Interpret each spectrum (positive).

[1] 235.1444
218.1177 (64, C13H16NO2+ (loss of NH3)), 217.1223 (526), 203.1178 (999, C12H15N2O+ (loss of CH4O)), 199.1117 (55), 189.1273 (63), 175.1115 (137, C12H15O+ (loss of CH4N2O)), 151.1118 (74, C10H15O+ (loss of C3H4N2O)), 133.1012 (203, C10H13+ (loss of C3H6N2O2)), 125.0596 (55, C7H9O2+ (loss of C6H10N2)), 119.0855 (177, C9H11+ (loss of C4H8N2O2)), 111.0440 (91, C6H7O2+ (loss of C7H12N2)), 107.0855 (60, C8H11+ (loss of C5H8N2O2)), 105.0699 (54, C8H9+ (loss of C5H10N2O2)), 85.0285 (82, C4H5O2+ (loss of C9H14N2))
Interpretation: Likely formula C13H18N2O2 ([M+H]+, ion C13H19N2O2+). Eluted at 5.6 min.

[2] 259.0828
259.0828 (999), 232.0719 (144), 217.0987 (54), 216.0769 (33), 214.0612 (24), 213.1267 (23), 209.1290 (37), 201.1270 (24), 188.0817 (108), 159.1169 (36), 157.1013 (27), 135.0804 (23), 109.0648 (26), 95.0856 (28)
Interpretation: Likely formula C12H10N4O3 ([M+H]+, ion C12H11N4O3+). Eluted at 5.4 min.

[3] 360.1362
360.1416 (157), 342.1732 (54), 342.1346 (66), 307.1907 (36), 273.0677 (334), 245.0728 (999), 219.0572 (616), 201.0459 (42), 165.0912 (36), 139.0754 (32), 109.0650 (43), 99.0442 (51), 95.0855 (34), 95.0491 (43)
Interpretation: Tentative formulas, best first: C19H23NO4P+ 0.65. Top candidate: [M+H]+ of C19H22NO4P. Under C19H23NO4P+: fragments: 273.0677 C15H14O3P+, 109.0650 C7H9O+, 95.0491 C6H7O+. Eluted at 5.6 min.

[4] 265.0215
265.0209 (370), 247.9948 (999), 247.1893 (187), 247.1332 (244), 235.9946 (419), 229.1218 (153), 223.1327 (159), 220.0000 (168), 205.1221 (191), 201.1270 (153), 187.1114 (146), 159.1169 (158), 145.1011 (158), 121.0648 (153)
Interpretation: Mass differences fit NH3 to 247.9948, CH3NO to 220.0000. Tentative formulas, best first: C10H9N4OS2+ 0.45. Eluted at 5.4 min.

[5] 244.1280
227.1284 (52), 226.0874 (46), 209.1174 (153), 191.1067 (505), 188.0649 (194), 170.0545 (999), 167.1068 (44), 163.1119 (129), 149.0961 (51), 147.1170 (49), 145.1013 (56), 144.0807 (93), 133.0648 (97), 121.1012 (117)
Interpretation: Mass differences fit C4H8 to 188.0649. Eluted at 5.6 min.

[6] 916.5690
177.1121 (162, C8H17O4+), 175.0965 (34), 133.0859 (599, C6H13O3+), 131.0704 (63, C6H11O3+), 117.0908 (35), 89.0598 (999, C4H9O2+), 87.0441 (250, C4H7O2+)
Interpretation: [M+NH4]+ of C40H82O21, probably OCCOCCOCCOCCOCCOCCOCCOCCOCCOCCOCCOCCOCCOCCOCCOCCOCCOCCOCCOCCO. Eluted at 5.4 min.
Possible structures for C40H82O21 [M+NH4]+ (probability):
  OCCOCCOCCOCCOCCOCCOCCOCCOCCOCCOCCOCCOCCOCCOCCOCCOCCOCCOCCOCCO, p=0.77
  other, p=0.23

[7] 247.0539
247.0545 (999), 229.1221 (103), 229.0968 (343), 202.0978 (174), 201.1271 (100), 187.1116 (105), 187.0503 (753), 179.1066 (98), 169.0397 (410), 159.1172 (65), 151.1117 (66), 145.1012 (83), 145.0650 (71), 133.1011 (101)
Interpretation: No annotation. Eluted at 5.7 min.

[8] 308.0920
308.0956 (210), 290.0808 (415, C18H12NO3+ (loss of H2O)), 266.0240 (999), 265.0213 (175), 262.0863 (823, C17H12NO2+ (loss of CH2O2)), 248.9976 (771), 247.9946 (156), 236.9978 (217), 236.1072 (132, C16H14NO+ (loss of C2O3)), 234.0917 (238, C16H12NO+ (loss of C2H2O3)), 214.0498 (165, C12H8NO3+ (loss of C6H6O)), 202.0498 (139, C11H8NO3+ (loss of C7H6O)), 186.0551 (156, C11H8NO2+ (loss of C7H6O2)), 107.0492 (437, C7H7O+)
Interpretation: Likely formula C18H13NO4 ([M+H]+, ion C18H14NO4+). A better scan would help confirm this. Eluted at 5.4 min.

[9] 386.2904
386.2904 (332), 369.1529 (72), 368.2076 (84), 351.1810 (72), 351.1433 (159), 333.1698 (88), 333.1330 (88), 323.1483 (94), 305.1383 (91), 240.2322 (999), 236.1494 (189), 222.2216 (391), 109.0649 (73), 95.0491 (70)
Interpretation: Mass differences fit C6H10O4 to 240.2322. Small ions: 109.0649 C7H9O+, 95.0491 C6H7O+. Tentative formulas, best first: C21H40NO5+ 0.37. Eluted at 5.5 min.

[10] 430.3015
413.2745 (165, C19H41O9+ (loss of NH3)), 177.1122 (166, C8H17O4+), 175.1329 (133, C9H19O3+), 133.0859 (489, C6H13O3+), 131.1067 (353, C7H15O2+), 117.0910 (50, C6H13O2+), 89.0598 (999, C4H9O2+), 87.0806 (182, C5H11O+), 87.0442 (36)
Interpretation: Tentatively CCCOCCOCCOCCOCCOCCOCCOCCOCCO (C19H40O9, [M+NH4]+). Eluted at 5.6 min.
Possible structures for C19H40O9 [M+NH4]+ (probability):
  CCCOCCOCCOCCOCCOCCOCCOCCOCCO, p=0.55
  CC(C)OCCOCCOCCOCCOCCOCCOCCOCCO, p=0.07
  other, p=0.38

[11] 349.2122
349.2122 (748, precursor), 307.1285 (34), 306.1209 (64), 291.0973 (42), 281.1496 (999, C14H21N2O4+ (loss of C5H8)), 273.0870 (41), 219.1163 (51, C17H15+ (loss of C2H14N2O4)), 147.0916 (286, C9H11N2+), 142.0863 (62, C7H12NO2+)
Interpretation: Composition C19H29N2O4+; not identified further. A better scan would help confirm this. Eluted at 5.4 min.

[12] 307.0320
307.0317 (142, precursor), 265.0211 (999, C10H9N4OS2+ (loss of C2H2O)), 247.9946 (658, C10H6N3OS2+ (loss of C2H5NO)), 235.9946 (197, C9H6N3OS2+ (loss of C3H5NO)), 219.9997 (46, C9H6N3S2+ (loss of C3H5NO2))
Interpretation: Ion formula probably C12H11N4O2S2+. Eluted at 5.4 min.

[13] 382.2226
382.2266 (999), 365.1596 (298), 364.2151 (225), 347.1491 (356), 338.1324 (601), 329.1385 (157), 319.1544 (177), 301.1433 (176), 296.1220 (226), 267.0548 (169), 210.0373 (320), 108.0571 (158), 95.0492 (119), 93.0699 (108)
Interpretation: Small ions: 95.0492 C6H7O+, 93.0699 C7H9+. Eluted at 5.5 min.

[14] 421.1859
421.1851 (999, precursor), 403.1799 (679), 385.1669 (386), 375.1826 (268), 371.1532 (249), 360.2003 (308), 357.1709 (349), 353.1378 (220, C21H21O5+ (loss of CH8O3)), 339.1589 (275, C21H23O4+ (loss of CH6O4)), 325.1437 (221, C20H21O4+ (loss of C2H8O4)), 297.1490 (230, C19H21O3+ (loss of C3H8O5)), 251.1078 (223), 135.0806 (290, C9H11O+), 109.0650 (250, C7H9O+)
Interpretation: Likely formula C22H28O8 ([M+H]+, ion C22H29O8+). Eluted at 5.6 min.

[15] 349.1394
349.1365 (65, precursor), 307.1288 (198, C15H19N2O5+ (loss of C2H2O)), 306.1211 (434, C15H18N2O5+•), 291.0975 (270, C14H15N2O5+ (loss of C3H6O)), 289.1183 (85, C15H17N2O4+ (loss of C2H4O2)), 281.1497 (999), 273.0871 (227, C14H13N2O4+ (loss of C3H8O2)), 261.1244 (52), 260.1156 (137, C14H16N2O3+•), 247.1084 (111, C13H15N2O3+ (loss of C4H6O3)), 245.0925 (150, C13H13N2O3+ (loss of C4H8O3)), 219.1150 (43), 208.0604 (66, C10H10NO4+ (loss of C7H11NO2)), 147.0916 (274, C9H11N2+)
Interpretation: Ion formula probably C17H21N2O6+. Eluted at 5.5 min.

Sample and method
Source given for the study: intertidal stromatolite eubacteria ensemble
Mass spectrometer: Q Exactive
Preparation in this study: Water filtered, solid-phase extracted (PPL), eluted with methanol; reverse-phase C18 LC-MS on Q Exactive, positive electrospray.
Site: S10
Setting: stromatolite barrage pool
Method: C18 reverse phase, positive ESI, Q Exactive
Material: pool water (dissolved organic matter)
Extract: methanol (100%)
Title: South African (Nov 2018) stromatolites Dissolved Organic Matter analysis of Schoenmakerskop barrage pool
